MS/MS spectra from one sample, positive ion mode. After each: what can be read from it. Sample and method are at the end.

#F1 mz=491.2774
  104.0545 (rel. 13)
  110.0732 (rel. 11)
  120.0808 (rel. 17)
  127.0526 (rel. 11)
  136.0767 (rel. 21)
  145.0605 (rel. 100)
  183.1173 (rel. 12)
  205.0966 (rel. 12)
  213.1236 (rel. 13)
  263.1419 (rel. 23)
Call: By mass alone: 145.0605 C5H9N2O3+, 120.0808 C8H10N+. Commonly read as 120.0808 (phenylalanine immonium), though other structures fit. RT = 201 s

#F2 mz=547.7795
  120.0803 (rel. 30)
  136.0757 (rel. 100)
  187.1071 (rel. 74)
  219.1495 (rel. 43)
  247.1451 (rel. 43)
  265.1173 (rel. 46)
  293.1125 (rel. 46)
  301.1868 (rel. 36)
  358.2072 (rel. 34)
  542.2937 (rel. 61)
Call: By mass alone: 136.0757 C8H10NO+, 120.0803 C8H10N+. Commonly read as 136.0757 (tyrosine immonium), 120.0803 (phenylalanine immonium), though other structures fit. RT = 201 s

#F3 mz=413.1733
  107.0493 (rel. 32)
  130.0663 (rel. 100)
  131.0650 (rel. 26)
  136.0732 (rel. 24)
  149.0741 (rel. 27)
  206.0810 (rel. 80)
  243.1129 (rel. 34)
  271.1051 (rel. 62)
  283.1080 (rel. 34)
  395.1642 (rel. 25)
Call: Neutral losses: H2O to 395.1642. By mass alone: 107.0493 C7H7O+. RT = 212 s

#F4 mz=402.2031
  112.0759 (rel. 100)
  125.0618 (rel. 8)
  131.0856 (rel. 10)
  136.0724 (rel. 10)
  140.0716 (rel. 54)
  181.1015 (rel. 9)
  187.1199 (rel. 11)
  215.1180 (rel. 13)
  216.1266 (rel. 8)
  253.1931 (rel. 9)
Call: By mass alone: 131.0856 C10H11+, 112.0759 C6H10NO+. RT = 217 s

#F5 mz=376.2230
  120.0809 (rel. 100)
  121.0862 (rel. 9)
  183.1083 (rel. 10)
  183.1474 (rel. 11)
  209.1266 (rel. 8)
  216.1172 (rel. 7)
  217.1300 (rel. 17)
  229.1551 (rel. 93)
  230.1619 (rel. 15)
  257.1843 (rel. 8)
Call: Likely formula C20H29N3O4 ([M+H]+, ion C20H30N3O4+). RT = 227 s.
Annotated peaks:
  120.0809 C8H10N+
  229.1551 C11H21N2O3+
Ranked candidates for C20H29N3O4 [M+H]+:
  Phe-Pro-Ile, CCC(C)C(NC(=O)C1CCCN1C(=O)C(N)Cc1ccccc1)C(=O)O (39%)
  CC(C)C(NC(=O)C1CCN(C(=O)C(N)Cc2ccccc2)CC1)C(=O)O (16%)
  not listed (45%)

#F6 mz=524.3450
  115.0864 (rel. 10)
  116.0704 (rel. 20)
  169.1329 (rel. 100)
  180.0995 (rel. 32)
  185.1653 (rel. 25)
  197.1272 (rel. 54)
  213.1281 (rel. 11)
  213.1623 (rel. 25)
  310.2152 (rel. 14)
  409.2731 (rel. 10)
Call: By mass alone: 116.0704 C5H10NO2+, 115.0864 C5H11N2O+. RT = 238 s

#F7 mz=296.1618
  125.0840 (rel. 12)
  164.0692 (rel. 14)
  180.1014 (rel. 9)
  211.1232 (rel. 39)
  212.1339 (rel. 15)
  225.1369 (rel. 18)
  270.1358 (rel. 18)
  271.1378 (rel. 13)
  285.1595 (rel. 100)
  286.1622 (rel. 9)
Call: Not annotated. RT = 248 s

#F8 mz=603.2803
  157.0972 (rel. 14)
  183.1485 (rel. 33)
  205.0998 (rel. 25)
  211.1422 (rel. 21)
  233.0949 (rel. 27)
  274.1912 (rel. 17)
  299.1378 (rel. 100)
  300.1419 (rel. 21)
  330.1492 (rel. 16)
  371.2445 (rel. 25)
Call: By mass alone: 157.0972 C7H13N2O2+. RT = 258 s

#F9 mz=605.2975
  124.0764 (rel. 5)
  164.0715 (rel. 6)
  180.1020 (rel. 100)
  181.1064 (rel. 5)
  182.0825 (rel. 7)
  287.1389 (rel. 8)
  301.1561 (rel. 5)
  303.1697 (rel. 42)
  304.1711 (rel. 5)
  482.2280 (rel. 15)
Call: Likely formula C33H40N4O7 ([M+H]+, ion C33H41N4O7+). Likely class: Tetrapyrroles and derivatives. RT = 268 s.
Annotated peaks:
  124.0764 C7H10NO+
  164.0715 C9H10NO2+
  180.1020 C10H14NO2+
  287.1389 C16H19N2O3+
  301.1561 C17H21N2O3+
  303.1697 C17H23N2O3+
  482.2280 C26H32N3O6+

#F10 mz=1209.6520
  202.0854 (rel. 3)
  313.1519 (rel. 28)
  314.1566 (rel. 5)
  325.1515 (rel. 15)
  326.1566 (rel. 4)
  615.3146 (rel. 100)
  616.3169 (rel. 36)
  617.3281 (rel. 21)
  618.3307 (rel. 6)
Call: Ion formula probably C66H88N8NaO12+. What was isolated is the M+2 isotope of that ion. RT = 321 s

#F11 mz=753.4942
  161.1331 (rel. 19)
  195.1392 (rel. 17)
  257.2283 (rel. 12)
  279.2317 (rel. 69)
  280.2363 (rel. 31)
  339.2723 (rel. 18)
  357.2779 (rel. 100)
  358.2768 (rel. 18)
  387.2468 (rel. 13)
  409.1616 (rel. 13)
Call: By mass alone: 161.1331 C12H17+. RT = 327 s

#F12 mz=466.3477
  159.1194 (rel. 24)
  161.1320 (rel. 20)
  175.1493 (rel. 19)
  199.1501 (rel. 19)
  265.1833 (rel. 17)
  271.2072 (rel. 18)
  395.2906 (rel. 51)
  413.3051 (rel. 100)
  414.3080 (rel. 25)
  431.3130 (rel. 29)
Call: By mass alone: 161.1320 C12H17+. RT = 337 s

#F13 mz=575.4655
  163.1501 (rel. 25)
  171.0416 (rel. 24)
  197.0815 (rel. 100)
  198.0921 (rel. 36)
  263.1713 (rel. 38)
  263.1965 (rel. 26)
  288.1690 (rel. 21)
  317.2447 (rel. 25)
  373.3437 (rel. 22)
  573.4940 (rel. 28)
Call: No confident match or formula. RT = 517 s

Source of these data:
Sample origin: Mus musculus
Mass spectrometer: impact
Extract: methanol-water (1:1)
Health: healthy
Material: caecum tissue
Method: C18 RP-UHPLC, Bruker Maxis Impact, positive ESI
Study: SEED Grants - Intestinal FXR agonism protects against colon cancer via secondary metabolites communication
Tags: SEED Grants, Mouse, GNPS, Metabolomics
